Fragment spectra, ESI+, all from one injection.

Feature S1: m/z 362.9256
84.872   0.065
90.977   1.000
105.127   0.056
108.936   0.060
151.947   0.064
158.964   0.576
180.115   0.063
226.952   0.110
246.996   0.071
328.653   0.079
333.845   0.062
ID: Likely salt cluster ion: C5H5O10Na6+. Confidence 0.94. Retention time: 336 s.

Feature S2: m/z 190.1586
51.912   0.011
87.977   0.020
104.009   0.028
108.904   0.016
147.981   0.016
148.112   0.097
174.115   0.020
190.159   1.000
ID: The ion is C13H20N+. Retention time: 336 s.

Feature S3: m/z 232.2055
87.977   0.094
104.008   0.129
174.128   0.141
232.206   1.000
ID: The ion is C16H26N+. A better scan would help confirm this. Retention time: 340 s.

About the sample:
Instrument: Q Exactive
Sample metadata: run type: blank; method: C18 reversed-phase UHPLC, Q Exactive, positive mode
Data set: SEED - Rat Cecum
